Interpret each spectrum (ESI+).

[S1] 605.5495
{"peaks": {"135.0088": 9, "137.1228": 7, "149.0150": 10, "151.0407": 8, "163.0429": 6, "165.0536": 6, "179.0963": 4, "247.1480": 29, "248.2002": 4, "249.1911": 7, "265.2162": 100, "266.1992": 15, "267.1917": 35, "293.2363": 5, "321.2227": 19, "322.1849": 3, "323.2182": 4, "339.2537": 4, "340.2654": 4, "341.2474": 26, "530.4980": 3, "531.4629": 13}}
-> Composition C39H73O4+; not identified further. A better scan would help confirm this. Retention 1705 s.

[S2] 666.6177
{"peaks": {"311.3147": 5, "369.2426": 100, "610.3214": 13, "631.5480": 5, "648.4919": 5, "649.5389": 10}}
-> Ion formula probably C45H80NO2+. A better scan would help confirm this. Much of the strong signal is not assigned to this ion. Retention 1707 s.

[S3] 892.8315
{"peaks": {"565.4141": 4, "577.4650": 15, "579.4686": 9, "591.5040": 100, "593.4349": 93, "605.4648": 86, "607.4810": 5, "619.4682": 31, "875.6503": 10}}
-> Composition C56H110NO6+; not identified further. A better scan would help confirm this. Much of the strong signal is not assigned to this ion. Retention 1717 s.

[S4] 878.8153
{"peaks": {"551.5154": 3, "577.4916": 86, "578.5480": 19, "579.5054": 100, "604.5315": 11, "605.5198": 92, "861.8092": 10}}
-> Ion formula probably C55H108NO6+. Much of the strong signal is not assigned to this ion. Retention 1720 s.

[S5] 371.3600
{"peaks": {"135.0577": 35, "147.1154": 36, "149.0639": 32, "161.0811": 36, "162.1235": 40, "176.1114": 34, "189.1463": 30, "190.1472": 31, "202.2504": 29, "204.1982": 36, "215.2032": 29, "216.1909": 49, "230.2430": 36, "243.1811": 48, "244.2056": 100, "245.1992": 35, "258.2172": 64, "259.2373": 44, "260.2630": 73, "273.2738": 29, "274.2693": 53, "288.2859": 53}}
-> Low-mass fragments fit 162.1235 C6H16N3O2+, 161.0811 C7H13O4+. Retention 1723 s.

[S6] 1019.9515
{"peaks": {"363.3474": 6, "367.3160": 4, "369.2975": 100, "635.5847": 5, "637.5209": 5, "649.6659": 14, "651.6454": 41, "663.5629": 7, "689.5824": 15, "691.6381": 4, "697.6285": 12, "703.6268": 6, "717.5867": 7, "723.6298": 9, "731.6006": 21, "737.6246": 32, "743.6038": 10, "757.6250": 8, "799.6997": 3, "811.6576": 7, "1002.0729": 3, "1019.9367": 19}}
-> Ion formula probably C72H123O2+. A better scan would help confirm this. Much of the strong signal is not assigned to this ion. Retention 1723 s.

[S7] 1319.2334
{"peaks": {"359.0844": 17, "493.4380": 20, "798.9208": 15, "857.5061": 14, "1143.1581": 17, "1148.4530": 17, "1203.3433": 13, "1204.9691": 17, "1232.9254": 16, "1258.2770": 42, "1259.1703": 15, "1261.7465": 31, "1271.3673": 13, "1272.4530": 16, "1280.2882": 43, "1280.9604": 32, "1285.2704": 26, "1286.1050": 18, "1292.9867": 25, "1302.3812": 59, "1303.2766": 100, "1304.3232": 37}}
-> Composition C90H160NO4+; not identified further. Another ion of the same compound would help confirm this. Much of the strong signal is not assigned to this ion. Retention 1725 s.

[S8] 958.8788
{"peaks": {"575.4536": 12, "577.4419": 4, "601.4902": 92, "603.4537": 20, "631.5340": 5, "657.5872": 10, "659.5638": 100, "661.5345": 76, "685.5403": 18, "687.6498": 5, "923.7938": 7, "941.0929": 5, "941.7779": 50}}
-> Ion formula probably C61H116NO6+. Retention 1732 s.

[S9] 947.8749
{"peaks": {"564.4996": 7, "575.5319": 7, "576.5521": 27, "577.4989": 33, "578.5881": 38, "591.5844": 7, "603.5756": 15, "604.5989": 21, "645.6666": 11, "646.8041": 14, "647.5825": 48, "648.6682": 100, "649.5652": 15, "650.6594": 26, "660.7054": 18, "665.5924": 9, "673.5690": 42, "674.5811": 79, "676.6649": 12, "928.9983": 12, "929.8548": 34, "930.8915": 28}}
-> Ion formula probably C59H115N2O6+. Another ion of the same compound would help confirm this. Retention 1735 s.

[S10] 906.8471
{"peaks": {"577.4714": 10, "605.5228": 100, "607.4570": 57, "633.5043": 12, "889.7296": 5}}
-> Ion formula probably C57H112NO6+. A better scan would help confirm this. Much of the strong signal is not assigned to this ion. Retention 1737 s.

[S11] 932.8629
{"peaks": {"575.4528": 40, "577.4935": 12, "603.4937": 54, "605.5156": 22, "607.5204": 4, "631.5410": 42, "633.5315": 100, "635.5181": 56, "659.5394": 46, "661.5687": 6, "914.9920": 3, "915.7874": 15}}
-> Ion formula probably C59H114NO6+. Much of the strong signal is not assigned to this ion. Retention 1738 s.

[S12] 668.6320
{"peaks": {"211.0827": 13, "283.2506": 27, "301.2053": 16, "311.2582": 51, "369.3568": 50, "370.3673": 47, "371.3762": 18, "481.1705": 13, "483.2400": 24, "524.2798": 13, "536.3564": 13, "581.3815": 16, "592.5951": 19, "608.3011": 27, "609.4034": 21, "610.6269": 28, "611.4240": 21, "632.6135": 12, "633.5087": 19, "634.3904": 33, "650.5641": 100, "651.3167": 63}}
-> Composition C45H82NO2+; not identified further. A better scan would help confirm this. Retention 1739 s.

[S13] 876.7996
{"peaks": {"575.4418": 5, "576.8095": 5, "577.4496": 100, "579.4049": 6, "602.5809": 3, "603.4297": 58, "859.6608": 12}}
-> Composition C55H106NO6+; not identified further. A better scan would help confirm this. Much of the strong signal is not assigned to this ion. Retention 1740 s.

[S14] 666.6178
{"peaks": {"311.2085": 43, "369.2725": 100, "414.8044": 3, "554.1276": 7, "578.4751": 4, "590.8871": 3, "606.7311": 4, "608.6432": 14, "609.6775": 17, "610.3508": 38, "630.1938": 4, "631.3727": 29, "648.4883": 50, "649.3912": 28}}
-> Ion formula probably C45H80NO2+. A better scan would help confirm this. Much of the strong signal is not assigned to this ion. Retention 1743 s.

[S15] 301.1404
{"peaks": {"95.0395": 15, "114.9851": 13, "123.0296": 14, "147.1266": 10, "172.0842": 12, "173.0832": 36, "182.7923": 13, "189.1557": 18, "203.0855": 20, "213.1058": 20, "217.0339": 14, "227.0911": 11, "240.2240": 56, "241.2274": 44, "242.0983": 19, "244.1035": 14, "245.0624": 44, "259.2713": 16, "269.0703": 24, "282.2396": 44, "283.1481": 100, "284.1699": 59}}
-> Ion formula probably C16H22NaO4+. A better scan would help confirm this. Much of the strong signal is not assigned to this ion. Retention 1743 s.

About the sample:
MS platform: LTQ Velos ETD
Method: LC-MS/MS lipidomics positive mode
Run type: pooled QC
Dataset: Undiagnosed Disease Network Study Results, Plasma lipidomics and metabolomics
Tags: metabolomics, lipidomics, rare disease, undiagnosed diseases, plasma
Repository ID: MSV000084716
